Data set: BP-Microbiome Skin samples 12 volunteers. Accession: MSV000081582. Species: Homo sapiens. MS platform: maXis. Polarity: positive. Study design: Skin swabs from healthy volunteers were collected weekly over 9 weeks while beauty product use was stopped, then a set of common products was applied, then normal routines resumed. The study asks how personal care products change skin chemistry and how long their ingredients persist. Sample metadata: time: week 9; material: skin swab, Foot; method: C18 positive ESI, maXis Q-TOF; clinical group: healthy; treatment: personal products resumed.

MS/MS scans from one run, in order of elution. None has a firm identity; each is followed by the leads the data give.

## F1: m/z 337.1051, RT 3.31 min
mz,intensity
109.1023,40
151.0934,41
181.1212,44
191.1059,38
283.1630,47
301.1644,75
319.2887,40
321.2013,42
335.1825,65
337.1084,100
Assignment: Small ions: 109.1023 C8H13+.

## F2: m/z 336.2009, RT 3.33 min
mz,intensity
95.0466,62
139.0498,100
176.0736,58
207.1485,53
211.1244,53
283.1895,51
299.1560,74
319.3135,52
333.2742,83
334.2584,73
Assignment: Unknown.

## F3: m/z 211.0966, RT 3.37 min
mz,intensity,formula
87.0426,5,C4H7O2+ (loss of C7H8O2)
105.0334,43,C7H5O+ (loss of C4H10O3)
106.0331,4,
118.8998,4,
137.0248,5,
149.0258,10,
149.0597,100,C9H9O2+ (loss of C2H6O2)
150.0609,30,
190.0740,5,
211.0983,11,C11H15O4+ (precursor)
Assignment: Tentatively 2-(2-Hydroxyethoxy)ethyl benzoate, O=C(OCCOCCO)c1ccccc1 (C11H14O4, [M+H]+). A better scan would help confirm this. (p = 0.58).
Ranked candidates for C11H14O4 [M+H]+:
  0.58 2-(2-Hydroxyethoxy)ethyl benzoate, O=C(OCCOCCO)c1ccccc1
  0.42 none of these

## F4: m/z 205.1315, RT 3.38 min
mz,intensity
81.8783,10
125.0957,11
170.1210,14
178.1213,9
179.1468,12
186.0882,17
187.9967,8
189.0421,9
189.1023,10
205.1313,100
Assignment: Tentative composition C10H18N2NaO+. A better scan would help confirm this.

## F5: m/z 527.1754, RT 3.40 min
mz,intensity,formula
146.0679,10,
155.0704,15,C8H11O3+
181.0505,100,C9H9O4+
182.0554,27,
185.0808,46,C9H13O4+
199.0618,20,
325.0884,17,
343.1032,28,C15H19O9+ (loss of C9H12O4)
508.1761,11,
517.8205,16,
Assignment: Likely formula C24H30O13 ([M+H]+, ion C24H31O13+). (p = 0.78).
Ranked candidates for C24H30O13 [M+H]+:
  0.29 COc1cc(C(=O)OCC2OC(Oc3cc(OC)c(OC)c(OC)c3)C(O)C(O)C2O)cc(OC)c1O
  0.05 COc1cc(OC)c(OC2OC(COC(=O)c3cc(OC)c(O)c(OC)c3)C(O)C(O)C2O)c(OC)c1 (in silico)
  0.66 none of these

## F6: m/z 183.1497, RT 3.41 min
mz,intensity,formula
100.0749,12,C5H10NO+ (loss of C5H9N)
115.8887,6,
123.0893,5,
141.9580,7,
151.0615,6,
155.0735,6,
156.1385,100,C9H18NO+ (loss of HCN)
157.1435,15,
159.9685,16,
183.1489,91,C10H19N2O+ (precursor)
Assignment: Likely formula C10H18N2O ([M+H]+, ion C10H19N2O+). A better scan would help confirm this. (p = 0.89)

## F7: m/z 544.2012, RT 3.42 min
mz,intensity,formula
109.0316,14,
154.0620,14,
181.0486,100,C9H9O4+
182.0533,29,
185.0811,20,C9H13O4+
199.0635,13,
233.0810,22,C13H13O4+
325.0940,28,C15H17O8+
343.1010,17,C15H19O9+
513.5993,19,
Assignment: Tentative composition C24H34NO13+. (p = 0.54)

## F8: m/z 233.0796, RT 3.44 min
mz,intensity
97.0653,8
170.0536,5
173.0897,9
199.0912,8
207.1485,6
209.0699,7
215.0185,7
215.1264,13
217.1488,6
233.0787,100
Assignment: Tentative composition C11H14NaO4+. Another ion of the same compound would help confirm this.

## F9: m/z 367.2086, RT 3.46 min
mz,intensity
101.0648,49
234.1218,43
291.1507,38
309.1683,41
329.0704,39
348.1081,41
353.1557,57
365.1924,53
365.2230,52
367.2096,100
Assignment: Tentative composition C16H27N6O4+. A better scan would help confirm this.

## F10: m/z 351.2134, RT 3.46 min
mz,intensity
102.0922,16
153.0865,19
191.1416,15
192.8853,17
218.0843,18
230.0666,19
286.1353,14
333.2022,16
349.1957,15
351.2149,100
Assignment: Tentative composition C20H31O5+. A better scan would help confirm this.

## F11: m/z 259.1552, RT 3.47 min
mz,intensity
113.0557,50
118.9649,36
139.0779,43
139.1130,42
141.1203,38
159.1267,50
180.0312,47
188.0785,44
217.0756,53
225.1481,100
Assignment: Small ions: 139.1130 C9H15O+.

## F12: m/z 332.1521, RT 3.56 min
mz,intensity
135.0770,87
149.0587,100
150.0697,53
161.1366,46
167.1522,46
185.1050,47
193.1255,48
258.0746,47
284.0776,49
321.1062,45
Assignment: Tentative composition C18H22NO5+. A better scan would help confirm this. Much of the strong signal is not assigned to this ion.

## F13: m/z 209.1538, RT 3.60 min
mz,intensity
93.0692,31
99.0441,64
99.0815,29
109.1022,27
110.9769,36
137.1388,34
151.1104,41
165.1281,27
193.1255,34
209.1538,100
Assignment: Composition C13H21O2+; not identified further.

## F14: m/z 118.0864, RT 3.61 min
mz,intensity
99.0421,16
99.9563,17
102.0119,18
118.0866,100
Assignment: Tentative composition C5H12NO2+.

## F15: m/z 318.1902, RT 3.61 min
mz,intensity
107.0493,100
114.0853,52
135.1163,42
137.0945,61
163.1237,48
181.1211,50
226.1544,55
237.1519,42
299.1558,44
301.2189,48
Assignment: Candidate ion formulas, none certain: C15H28NO6+ (score 0.33, explains 43%).

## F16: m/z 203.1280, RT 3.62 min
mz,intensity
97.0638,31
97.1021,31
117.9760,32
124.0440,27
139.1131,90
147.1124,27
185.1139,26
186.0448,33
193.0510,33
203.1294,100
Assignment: Likely formula C10H18O4 ([M+H]+, ion C10H19O4+).

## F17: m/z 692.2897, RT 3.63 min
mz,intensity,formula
137.0719,38,
151.0391,100,C8H7O3+
152.0385,46,
211.0579,41,C10H11O5+
306.9944,35,C9H7O12+
313.0937,81,
375.1519,32,
472.1971,31,C25H30NO8+
547.5439,45,
650.0372,38,
Assignment: Tentative composition C34H46NO14+. A better scan would help confirm this. (p = 0.73)

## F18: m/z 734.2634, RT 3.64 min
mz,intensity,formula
110.0366,40,
181.0502,100,C9H9O4+
181.0764,41,
275.1526,40,
323.1328,32,C13H23O9+
325.1120,34,C12H21O10+
343.1293,38,C23H19O3+
358.1192,32,
360.1121,33,C11H22NO12+
670.9991,33,
Assignment: Tentative composition C35H44NO16+. A better scan would help confirm this. (p = 0.77)

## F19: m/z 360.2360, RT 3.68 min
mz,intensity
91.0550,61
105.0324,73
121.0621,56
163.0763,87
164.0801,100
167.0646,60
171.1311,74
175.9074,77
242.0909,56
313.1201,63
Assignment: Tentative composition C18H34NO6+. This spectrum alone may not be enough to confirm it. Much of the strong signal is not assigned to this ion.

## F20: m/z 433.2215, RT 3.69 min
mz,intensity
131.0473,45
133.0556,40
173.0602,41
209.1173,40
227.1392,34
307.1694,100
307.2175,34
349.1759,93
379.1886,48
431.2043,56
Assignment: Tentative composition C24H33O7+. A better scan would help confirm this. Much of the strong signal is not assigned to this ion.

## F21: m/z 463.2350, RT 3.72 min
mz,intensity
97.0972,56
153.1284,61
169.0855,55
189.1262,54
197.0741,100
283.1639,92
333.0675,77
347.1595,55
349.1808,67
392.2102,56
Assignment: Tentative composition C25H35O8+. A better scan would help confirm this. Much of the strong signal is not assigned to this ion.

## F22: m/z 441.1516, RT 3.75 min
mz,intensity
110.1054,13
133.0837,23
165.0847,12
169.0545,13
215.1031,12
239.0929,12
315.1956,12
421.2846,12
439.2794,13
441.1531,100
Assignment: Tentative composition C22H26NaO8+. Another ion of the same compound would help confirm this.

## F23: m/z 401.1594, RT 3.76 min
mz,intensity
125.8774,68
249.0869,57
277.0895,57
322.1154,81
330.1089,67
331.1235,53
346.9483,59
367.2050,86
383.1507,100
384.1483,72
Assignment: Tentative composition C22H25O7+. A better scan would help confirm this. Much of the strong signal is not assigned to this ion.

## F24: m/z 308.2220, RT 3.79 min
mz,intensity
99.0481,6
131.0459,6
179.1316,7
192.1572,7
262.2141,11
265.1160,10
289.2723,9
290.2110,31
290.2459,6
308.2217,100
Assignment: Likely O=C(O)CC1(CN2CC3(CCCCC3)CC2=O)CCCCC1 (C18H29NO3, [M+H]+).

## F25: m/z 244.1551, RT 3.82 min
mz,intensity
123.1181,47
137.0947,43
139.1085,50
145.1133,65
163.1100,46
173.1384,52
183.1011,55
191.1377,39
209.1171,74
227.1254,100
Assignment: Tentative composition C12H22NO4+. Much of the strong signal is not assigned to this ion.

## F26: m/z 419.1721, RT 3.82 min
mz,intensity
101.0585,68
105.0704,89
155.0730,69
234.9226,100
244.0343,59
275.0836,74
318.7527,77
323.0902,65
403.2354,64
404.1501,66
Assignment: Tentative composition C22H27O8+. A better scan would help confirm this. Much of the strong signal is not assigned to this ion.

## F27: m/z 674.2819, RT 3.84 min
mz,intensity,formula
155.1052,49,C9H15O2+
181.0493,100,C9H9O4+
191.0648,46,
199.0634,53,
324.2562,44,
331.1584,46,C12H27O10+
343.0989,66,
511.3004,47,C31H43O6+ (loss of C3HNO7)
516.1349,52,
663.3489,51,
Assignment: Tentative composition C34H44NO13+. A better scan would help confirm this. (p = 0.80)

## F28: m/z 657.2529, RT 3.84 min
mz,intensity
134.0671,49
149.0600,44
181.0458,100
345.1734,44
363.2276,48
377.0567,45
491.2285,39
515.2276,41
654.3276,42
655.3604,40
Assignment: Tentative composition C34H41O13+. Another ion of the same compound would help confirm this. Much of the strong signal is not assigned to this ion.

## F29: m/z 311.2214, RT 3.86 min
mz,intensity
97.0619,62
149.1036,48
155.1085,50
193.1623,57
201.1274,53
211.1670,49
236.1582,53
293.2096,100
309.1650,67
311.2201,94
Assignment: Tentative composition C18H31O4+. Much of the strong signal is not assigned to this ion.

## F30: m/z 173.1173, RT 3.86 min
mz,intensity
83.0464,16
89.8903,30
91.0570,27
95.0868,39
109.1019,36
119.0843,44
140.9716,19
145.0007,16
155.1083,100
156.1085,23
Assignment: Composition C9H17O3+; not identified further. A better scan would help confirm this.

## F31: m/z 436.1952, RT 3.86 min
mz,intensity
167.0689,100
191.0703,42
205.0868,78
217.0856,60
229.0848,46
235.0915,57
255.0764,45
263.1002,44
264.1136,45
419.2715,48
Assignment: Tentative composition C22H30NO8+.

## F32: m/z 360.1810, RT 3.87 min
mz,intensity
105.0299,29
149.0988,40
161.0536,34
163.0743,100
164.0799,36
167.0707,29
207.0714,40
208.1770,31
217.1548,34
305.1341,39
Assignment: Tentative composition C20H26NO5+. Much of the strong signal is not assigned to this ion.

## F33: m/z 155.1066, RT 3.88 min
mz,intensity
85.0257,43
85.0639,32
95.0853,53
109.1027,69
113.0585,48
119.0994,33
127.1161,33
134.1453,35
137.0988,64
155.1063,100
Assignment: Composition C9H15O2+; not identified further.

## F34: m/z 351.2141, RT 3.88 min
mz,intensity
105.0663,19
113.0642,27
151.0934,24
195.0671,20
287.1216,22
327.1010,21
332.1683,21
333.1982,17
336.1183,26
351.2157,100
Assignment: Tentative composition C20H31O5+. A better scan would help confirm this. Much of the strong signal is not assigned to this ion.
